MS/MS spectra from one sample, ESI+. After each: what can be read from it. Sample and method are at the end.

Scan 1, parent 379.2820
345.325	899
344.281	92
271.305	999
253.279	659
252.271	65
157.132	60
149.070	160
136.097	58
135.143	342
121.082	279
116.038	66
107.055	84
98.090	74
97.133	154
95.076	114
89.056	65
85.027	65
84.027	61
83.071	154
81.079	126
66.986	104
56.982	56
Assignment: Best ion formula, uncertain: C21H40NaO4+. This ion alone may not settle the call. Some main peaks are unassigned, so the spectrum may be mixed. Observed at 17.7 min.

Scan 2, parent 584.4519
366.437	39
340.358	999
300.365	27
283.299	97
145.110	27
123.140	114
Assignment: Composition C33H62NO7+; not identified further. A better scan would help confirm this. Observed at 17.7 min.

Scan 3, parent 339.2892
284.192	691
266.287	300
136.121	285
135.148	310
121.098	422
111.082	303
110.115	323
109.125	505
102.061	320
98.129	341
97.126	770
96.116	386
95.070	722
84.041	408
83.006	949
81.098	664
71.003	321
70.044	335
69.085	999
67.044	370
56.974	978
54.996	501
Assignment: Composition C21H39O3+; not identified further. A better scan would help confirm this. Some main peaks are unassigned, so the spectrum may be mixed. Observed at 17.7 min.

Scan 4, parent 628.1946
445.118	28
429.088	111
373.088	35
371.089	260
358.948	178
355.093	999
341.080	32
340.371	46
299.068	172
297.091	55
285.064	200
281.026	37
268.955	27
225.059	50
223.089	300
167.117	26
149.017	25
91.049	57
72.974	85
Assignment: Likely siloxane background ion. A better scan would help confirm this. Observed at 17.7 min.

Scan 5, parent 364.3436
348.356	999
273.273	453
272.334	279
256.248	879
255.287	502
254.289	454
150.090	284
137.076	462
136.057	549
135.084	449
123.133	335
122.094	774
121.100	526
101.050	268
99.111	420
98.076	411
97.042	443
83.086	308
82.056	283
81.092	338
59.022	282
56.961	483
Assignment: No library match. No confident formula. Observed at 17.7 min.

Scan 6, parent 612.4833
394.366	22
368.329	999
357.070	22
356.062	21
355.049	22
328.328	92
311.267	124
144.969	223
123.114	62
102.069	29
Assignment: Likely formula C35H62O7 ([M+NH4]+, ion C35H66NO7+). Observed at 17.7 min.

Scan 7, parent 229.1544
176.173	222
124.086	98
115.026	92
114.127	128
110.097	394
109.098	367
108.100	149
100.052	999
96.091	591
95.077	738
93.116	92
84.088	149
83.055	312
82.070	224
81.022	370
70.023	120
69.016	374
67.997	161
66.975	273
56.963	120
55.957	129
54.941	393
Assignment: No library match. No confident formula. Observed at 17.7 min.

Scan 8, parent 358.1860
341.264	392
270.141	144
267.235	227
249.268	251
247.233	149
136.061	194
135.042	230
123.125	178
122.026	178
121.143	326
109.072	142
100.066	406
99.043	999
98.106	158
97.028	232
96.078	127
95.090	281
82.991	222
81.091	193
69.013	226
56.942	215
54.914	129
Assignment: Best ion formula, uncertain: C17H28NO7+. Some main peaks are unassigned, so the spectrum may be mixed. Observed at 17.7 min.

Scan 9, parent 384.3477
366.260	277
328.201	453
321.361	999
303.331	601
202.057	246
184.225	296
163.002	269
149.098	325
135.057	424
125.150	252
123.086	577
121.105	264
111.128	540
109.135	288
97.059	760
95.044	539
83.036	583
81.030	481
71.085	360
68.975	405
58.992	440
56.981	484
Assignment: Composition C23H46NO3+; not identified further. A better scan would help confirm this. Some main peaks are unassigned, so the spectrum may be mixed. Observed at 17.7 min.

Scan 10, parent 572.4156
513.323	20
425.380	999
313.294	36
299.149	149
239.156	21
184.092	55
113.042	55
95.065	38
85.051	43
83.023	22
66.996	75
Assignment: Composition C31H58NO8+; not identified further. A better scan would help confirm this. Observed at 17.7 min.

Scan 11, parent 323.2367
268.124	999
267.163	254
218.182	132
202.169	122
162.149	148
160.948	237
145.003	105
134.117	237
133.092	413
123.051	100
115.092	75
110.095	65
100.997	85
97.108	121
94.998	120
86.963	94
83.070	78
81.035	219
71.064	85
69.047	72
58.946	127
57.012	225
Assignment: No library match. No confident formula. Observed at 17.7 min.

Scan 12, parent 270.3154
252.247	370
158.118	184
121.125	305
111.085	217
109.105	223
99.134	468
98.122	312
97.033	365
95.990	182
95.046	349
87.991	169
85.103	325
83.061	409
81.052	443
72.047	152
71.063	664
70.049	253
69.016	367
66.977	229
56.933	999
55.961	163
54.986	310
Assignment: Best ion formula, uncertain: C18H40N+. Some main peaks are unassigned, so the spectrum may be mixed. Observed at 17.7 min.

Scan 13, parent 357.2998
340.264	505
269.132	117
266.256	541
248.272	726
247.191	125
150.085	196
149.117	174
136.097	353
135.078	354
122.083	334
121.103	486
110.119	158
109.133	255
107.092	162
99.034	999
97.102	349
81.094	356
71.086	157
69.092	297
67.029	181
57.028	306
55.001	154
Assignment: Best ion formula, uncertain: C21H41O4+. Some main peaks are unassigned, so the spectrum may be mixed. Observed at 17.7 min.

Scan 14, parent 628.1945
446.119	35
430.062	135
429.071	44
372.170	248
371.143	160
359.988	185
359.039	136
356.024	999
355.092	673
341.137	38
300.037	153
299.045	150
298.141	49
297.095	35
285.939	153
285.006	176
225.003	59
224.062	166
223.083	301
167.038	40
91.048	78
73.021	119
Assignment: Likely siloxane background ion. A better scan would help confirm this. Observed at 17.7 min.

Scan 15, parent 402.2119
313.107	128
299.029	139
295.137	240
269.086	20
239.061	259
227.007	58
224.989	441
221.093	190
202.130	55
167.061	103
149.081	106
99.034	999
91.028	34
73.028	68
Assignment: Likely siloxane background ion. A better scan would help confirm this. Observed at 17.7 min.

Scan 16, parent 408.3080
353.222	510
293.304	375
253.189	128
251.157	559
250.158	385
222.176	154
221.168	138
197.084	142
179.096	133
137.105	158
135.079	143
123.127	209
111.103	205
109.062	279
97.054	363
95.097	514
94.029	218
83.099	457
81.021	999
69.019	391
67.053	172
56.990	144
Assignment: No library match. No confident formula. Observed at 17.7 min.

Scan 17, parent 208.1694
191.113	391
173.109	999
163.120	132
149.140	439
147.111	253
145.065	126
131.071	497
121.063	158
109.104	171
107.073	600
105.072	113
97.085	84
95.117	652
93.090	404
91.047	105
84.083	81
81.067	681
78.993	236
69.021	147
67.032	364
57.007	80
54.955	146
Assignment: Best ion formula, uncertain: C13H22NO+. A better scan would help confirm this. Some main peaks are unassigned, so the spectrum may be mixed. Observed at 17.7 min.

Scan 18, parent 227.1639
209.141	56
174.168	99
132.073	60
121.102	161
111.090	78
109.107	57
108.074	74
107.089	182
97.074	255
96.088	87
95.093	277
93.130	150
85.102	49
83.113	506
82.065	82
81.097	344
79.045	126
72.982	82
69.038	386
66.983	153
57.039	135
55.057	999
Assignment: Composition C13H23O3+; not identified further. A better scan would help confirm this. Some main peaks are unassigned, so the spectrum may be mixed. Observed at 17.7 min.

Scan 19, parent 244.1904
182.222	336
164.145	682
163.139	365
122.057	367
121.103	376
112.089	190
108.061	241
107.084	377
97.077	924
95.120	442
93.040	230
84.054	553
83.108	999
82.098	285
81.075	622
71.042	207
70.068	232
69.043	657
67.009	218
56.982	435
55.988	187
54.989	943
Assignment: Best ion formula, uncertain: C13H26NO3+. A better scan would help confirm this. Some main peaks are unassigned, so the spectrum may be mixed. Observed at 17.7 min.

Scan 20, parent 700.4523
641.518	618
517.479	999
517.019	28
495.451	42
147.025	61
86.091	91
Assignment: Best ion formula, uncertain: C35H68NNaO9P+. A better scan would help confirm this. Observed at 17.8 min.

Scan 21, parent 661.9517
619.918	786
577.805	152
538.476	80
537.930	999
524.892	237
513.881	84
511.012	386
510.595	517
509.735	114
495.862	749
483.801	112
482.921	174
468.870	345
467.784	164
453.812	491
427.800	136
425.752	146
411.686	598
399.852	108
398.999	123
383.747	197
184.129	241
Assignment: Likely inorganic or metal-containing ion. Observed at 17.8 min.

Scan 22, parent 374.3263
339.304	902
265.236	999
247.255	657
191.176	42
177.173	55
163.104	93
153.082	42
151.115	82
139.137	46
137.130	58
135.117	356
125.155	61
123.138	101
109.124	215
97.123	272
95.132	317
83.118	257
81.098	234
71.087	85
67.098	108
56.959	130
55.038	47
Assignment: Composition C21H44NO4+; not identified further. A better scan would help confirm this. Some main peaks are unassigned, so the spectrum may be mixed. Observed at 17.8 min.

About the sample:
Species: Homo sapiens
Mass spectrometer: Orbitrap Eclipse
Material: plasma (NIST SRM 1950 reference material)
Method: MS/MS in quadrupole linear ion trap
Dataset: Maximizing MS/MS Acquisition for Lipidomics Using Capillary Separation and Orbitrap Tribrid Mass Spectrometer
Tags: lipidomics, nanoLC, tribrid instrument
